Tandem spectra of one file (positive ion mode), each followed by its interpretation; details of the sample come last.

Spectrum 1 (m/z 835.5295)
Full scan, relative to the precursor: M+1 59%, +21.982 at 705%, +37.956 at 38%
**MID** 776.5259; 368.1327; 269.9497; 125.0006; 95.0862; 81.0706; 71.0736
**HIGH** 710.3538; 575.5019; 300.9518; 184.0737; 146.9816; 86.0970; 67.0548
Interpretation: Low-mass fragments fit 95.0862 C7H11+, 86.0970 C5H12N+, 81.0706 C6H9+, 67.0548 C5H7+. It comes off at 11.4 min. Collision energy 40.

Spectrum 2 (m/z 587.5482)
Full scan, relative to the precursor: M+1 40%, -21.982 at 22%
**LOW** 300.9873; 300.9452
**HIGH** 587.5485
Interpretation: The ion is C36H72N2NaO2+. Another ion of the same compound would help confirm this. It comes off at 11.4 min. Collision energy 40.

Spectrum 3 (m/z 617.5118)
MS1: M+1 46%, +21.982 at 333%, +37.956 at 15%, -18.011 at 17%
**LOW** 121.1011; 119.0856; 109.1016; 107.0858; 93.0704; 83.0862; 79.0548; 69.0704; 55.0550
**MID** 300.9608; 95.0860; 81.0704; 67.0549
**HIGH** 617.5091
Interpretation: Low-mass fragments fit 121.1011 C9H13+, 119.0856 C9H11+, 109.1016 C8H13+, 107.0858 C8H11+, 95.0860 C7H11+, 93.0704 C7H9+, 83.0862 C6H11+, 81.0704 C6H9+, 79.0548 C6H7+, 69.0704 C5H9+, 67.0549 C5H7+, 55.0550 C4H7+. It comes off at 11.5 min. Collision energy 40.

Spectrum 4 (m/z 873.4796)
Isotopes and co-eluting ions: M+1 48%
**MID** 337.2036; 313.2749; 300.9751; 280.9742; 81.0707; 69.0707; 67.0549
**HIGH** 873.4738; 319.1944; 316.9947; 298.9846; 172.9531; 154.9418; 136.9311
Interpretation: Low-mass fragments fit 81.0707 C6H9+, 69.0707 C5H9+, 67.0549 C5H7+. It comes off at 11.5 min. Collision energy 40.

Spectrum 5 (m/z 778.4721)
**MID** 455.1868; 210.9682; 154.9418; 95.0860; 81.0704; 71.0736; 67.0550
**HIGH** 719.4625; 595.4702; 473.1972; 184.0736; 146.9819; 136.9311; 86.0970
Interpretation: Low-mass fragments fit 95.0860 C7H11+, 86.0970 C5H12N+, 81.0704 C6H9+, 67.0550 C5H7+. The spectrum may be mixed. It comes off at 11.4 min. Collision energy 40.

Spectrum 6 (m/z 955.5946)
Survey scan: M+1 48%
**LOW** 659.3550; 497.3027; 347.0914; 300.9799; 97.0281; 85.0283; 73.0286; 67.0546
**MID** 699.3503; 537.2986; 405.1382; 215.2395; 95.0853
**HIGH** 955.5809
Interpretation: Low-mass fragments fit 95.0853 C7H11+, 85.0283 C4H5O2+, 73.0286 C3H5O2+, 67.0546 C5H7+. It comes off at 11.5 min. Collision energy 40.

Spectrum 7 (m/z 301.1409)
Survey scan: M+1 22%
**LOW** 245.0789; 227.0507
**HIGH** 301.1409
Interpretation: Tentatively Dibutyl phthalate, CCCCOC(=O)c1ccccc1C(=O)OCCCC or a related isomer (C16H22O4, [M+Na]+). This scan alone may not settle the call. It comes off at 11.4 min. Collision energy 40.
Assigned peaks: 245.0789 C12H14NaO4+ (C4H8 lost) | 301.1409 C16H22NaO4+ precursor
Possible structures for C16H22O4 [M+Na]+ (probability): 0.57 Dibutyl phthalate, CCCCOC(=O)c1ccccc1C(=O)OCCCC | 0.14 Diisobutyl phthalate, CC(C)COC(=O)c1ccccc1C(=O)OCC(C)C | 0.05 Butyl isobutyl phthalate, CCCCOC(=O)c1ccccc1C(=O)OCC(C)C | 0.04 Di-tert-butyl phthalate, CC(C)(C)OC(=O)c1ccccc1C(=O)OC(C)(C)C | 0.20 something else

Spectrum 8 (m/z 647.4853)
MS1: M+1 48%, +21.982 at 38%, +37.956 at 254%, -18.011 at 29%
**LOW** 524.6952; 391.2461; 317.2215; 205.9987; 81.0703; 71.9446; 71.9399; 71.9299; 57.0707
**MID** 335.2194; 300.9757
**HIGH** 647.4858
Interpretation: Low-mass fragments fit 81.0703 C6H9+, 57.0707 C4H9+. It comes off at 11.4 min. Collision energy 40.

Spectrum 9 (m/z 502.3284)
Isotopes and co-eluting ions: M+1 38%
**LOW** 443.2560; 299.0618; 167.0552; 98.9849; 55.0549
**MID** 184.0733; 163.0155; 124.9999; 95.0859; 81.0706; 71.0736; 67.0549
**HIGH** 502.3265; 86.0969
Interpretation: Tentative formulas, best first: C26H49NO6P+ 0.50. The first would be C26H48NO6P as [M+H]+. If C26H49NO6P+: assigned ions: 443.2560 C23H40O6P+, 184.0733 C5H15NO4P+, 163.0155 C5H8O4P+, 124.9999 C2H6O4P+, 98.9849 H4O4P+, 95.0859 C7H11+, 86.0969 C5H12N+, 81.0706 C6H9+, 67.0549 C5H7+, 55.0549 C4H7+. It comes off at 11.5 min. Collision energy 40.

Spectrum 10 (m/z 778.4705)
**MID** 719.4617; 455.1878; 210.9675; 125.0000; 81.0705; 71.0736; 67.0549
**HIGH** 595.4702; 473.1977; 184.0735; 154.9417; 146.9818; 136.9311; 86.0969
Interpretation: Low-mass fragments fit 86.0969 C5H12N+, 81.0705 C6H9+, 67.0549 C5H7+. The spectrum may be mixed. It comes off at 11.5 min. Collision energy 40.

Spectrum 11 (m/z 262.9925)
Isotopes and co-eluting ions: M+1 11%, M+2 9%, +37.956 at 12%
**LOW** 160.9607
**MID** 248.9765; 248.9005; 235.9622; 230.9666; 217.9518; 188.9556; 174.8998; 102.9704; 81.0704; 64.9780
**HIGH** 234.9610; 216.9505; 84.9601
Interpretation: Likely inorganic or metal-containing ion. It comes off at 11.5 min. Collision energy 40.

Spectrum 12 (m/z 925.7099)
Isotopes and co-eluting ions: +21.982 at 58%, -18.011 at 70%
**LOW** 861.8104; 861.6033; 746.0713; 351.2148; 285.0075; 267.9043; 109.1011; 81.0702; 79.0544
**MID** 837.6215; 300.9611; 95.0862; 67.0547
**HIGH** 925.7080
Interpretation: Low-mass fragments fit 109.1011 C8H13+, 95.0862 C7H11+, 81.0702 C6H9+, 79.0544 C6H7+, 67.0547 C5H7+. It comes off at 11.5 min. Collision energy 40.

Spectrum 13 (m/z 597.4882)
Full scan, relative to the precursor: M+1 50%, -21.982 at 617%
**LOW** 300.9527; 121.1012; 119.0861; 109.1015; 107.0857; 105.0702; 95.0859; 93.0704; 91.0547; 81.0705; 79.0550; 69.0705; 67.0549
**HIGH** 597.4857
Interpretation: Low-mass fragments fit 121.1012 C9H13+, 119.0861 C9H11+, 109.1015 C8H13+, 107.0857 C8H11+, 105.0702 C8H9+, 95.0859 C7H11+, 93.0704 C7H9+, 91.0547 C7H7+, 81.0705 C6H9+, 79.0550 C6H7+, 69.0705 C5H9+, 67.0549 C5H7+. It comes off at 11.4 min. Collision energy 40.

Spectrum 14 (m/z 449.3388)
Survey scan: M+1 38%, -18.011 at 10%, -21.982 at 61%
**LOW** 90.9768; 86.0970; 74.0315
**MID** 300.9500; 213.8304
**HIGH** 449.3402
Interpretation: The ion is C29H46NaO2+. Another ion of the same compound would help confirm this. It comes off at 11.4 min. Collision energy 40.

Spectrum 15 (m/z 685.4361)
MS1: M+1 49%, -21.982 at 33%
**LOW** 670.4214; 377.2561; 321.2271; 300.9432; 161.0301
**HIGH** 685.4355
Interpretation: The ion is C42H63NaO4P+. Another ion of the same compound would help confirm this. It comes off at 11.5 min. Collision energy 40.

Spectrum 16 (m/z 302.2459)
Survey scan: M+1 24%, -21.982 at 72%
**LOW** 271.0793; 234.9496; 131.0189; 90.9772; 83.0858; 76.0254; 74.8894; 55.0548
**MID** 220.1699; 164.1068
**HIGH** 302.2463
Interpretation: Low-mass fragments fit 83.0858 C6H11+, 55.0548 C4H7+. Tentative formulas, best first: C18H33NNaO+ 0.08. It comes off at 11.4 min. Collision energy 40.

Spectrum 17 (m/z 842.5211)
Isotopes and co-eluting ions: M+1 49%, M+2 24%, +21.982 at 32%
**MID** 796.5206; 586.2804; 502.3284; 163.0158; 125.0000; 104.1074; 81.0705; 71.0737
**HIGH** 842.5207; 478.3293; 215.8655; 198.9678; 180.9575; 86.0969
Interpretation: Losses from the precursor: CH2O2 to 796.5206. Low-mass fragments fit 104.1074 C5H14NO+, 86.0969 C5H12N+, 81.0705 C6H9+. It comes off at 11.4 min. Collision energy 40.

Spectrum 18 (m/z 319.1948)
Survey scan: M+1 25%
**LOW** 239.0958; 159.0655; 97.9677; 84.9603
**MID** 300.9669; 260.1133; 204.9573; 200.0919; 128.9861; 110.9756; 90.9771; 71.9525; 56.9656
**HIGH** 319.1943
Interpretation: No confident match or formula. It comes off at 11.5 min. Collision energy 40.

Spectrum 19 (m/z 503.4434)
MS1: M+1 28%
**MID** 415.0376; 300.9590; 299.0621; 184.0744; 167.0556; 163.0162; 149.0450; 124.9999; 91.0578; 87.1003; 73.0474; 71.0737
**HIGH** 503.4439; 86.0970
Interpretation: Likely siloxane background ion. This scan alone may not settle the call. It comes off at 11.4 min. Collision energy 40.

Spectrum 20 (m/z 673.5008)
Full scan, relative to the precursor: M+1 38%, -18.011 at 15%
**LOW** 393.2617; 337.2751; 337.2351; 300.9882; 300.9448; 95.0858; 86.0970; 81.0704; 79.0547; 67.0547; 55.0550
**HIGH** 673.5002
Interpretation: Low-mass fragments fit 95.0858 C7H11+, 86.0970 C5H12N+, 81.0704 C6H9+, 79.0547 C6H7+, 67.0547 C5H7+, 55.0550 C4H7+. It comes off at 11.5 min. Collision energy 40.

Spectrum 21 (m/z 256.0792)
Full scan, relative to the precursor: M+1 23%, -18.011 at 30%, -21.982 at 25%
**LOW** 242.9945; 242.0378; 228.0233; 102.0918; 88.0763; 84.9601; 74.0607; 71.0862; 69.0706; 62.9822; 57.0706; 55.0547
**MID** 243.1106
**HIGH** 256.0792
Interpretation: Low-mass fragments fit 102.0918 C5H12NO+, 88.0763 C4H10NO+, 74.0607 C3H8NO+, 71.0862 C5H11+, 69.0706 C5H9+, 57.0706 C4H9+, 55.0547 C4H7+. It comes off at 11.4 min. Collision energy 40.

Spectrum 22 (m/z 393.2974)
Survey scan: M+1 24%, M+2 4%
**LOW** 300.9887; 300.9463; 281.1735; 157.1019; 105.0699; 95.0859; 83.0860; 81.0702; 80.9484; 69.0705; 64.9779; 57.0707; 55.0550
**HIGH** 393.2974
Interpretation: Tentative composition C22H42NaO4+. This spectrum alone may not be enough to confirm it. It comes off at 11.4 min. Collision energy 40.
Assigned peaks: 55.0550 C4H7+ | 57.0707 C4H9+ | 69.0705 C5H9+ | 81.0702 C6H9+ | 83.0860 C6H11+ | 95.0859 C7H11+ | 105.0699 C8H9+ | 157.1019 C12H13+ | 281.1735 C14H26NaO4+ (C8H16 lost) | 393.2974 C22H42NaO4+ precursor

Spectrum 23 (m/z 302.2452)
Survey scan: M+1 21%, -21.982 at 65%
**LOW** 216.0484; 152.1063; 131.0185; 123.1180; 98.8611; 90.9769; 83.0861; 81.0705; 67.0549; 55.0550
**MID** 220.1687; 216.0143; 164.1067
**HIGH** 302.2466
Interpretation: Low-mass fragments fit 83.0861 C6H11+, 81.0705 C6H9+, 67.0549 C5H7+, 55.0550 C4H7+. It comes off at 11.4 min. Collision energy 40.

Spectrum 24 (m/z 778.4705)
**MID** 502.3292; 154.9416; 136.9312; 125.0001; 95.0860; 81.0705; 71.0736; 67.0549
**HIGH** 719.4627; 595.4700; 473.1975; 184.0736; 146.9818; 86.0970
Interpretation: Low-mass fragments fit 95.0860 C7H11+, 86.0970 C5H12N+, 81.0705 C6H9+, 67.0549 C5H7+. The spectrum may be mixed. It comes off at 11.4 min. Collision energy 40.

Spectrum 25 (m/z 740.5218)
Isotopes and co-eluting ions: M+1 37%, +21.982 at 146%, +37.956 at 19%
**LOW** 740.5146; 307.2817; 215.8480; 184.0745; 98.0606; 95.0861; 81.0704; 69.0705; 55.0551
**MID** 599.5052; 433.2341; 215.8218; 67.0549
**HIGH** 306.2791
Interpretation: Tentatively LNAPE 18:2/N-18:2, CCCCCC=CCC=CCCCCCCCC(=O)NCCOP(=O)(O)OCC(O)COC(=O)CCCCCCCC=CCC=CCCCCC or a related isomer (C41H74NO8P, [M+H]+). It comes off at 11.4 min. Collision energy 40.
Assigned peaks: 67.0549 C5H7+ | 81.0704 C6H9+ | 95.0861 C7H11+ | 98.0606 C5H8NO+ | 306.2791 C20H36NO+ | 433.2341 C21H38O7P+ | 599.5052 C39H67O4+ (C2H8NO4P lost)
Possible structures for C41H74NO8P [M+H]+ (probability): 0.59 LNAPE 18:2/N-18:2, CCCCCC=CCC=CCCCCCCCC(=O)NCCOP(=O)(O)OCC(O)COC(=O)CCCCCCCC=CCC=CCCCCC | 0.41 something else

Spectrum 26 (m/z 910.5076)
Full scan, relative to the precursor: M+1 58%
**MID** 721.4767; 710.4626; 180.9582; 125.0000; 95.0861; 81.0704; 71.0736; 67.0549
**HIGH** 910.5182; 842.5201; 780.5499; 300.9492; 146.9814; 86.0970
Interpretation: Low-mass fragments fit 95.0861 C7H11+, 86.0970 C5H12N+, 81.0704 C6H9+, 67.0549 C5H7+. It comes off at 11.5 min. Collision energy 40.

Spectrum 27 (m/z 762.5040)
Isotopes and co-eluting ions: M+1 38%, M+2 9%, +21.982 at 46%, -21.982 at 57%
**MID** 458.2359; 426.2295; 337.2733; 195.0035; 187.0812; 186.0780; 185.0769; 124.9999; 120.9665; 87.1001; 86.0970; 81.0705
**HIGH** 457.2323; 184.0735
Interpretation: Tentative composition C41H74NNaO8P+. It comes off at 11.5 min. Collision energy 40.
Assigned peaks: 81.0705 C6H9+ | 86.0970 C5H12N+ | 195.0035 C3H9NaO6P+ | 457.2323 C21H39NaO7P+

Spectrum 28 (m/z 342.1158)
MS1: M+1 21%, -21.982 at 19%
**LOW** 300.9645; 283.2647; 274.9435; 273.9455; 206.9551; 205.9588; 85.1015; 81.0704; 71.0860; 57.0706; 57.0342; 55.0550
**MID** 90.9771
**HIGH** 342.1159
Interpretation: Low-mass fragments fit 85.1015 C6H13+, 81.0704 C6H9+, 71.0860 C5H11+, 57.0706 C4H9+, 57.0342 C3H5O+, 55.0550 C4H7+. It comes off at 11.4 min. Collision energy 40.

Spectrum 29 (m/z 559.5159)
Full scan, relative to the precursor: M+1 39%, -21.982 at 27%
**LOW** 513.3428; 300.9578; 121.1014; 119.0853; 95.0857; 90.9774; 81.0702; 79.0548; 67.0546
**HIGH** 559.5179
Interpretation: Likely inorganic or metal-containing ion. This scan alone may not settle the call. It comes off at 11.5 min. Collision energy 40.

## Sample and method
Species: Triticum aestivum
Mass spectrometer: Thermo Q Exactive HF-X Orbitrap
Material: grain
Strain: Zhengmai 7698
Method: positive polarity, C18
Extract: 80% methanol
Sample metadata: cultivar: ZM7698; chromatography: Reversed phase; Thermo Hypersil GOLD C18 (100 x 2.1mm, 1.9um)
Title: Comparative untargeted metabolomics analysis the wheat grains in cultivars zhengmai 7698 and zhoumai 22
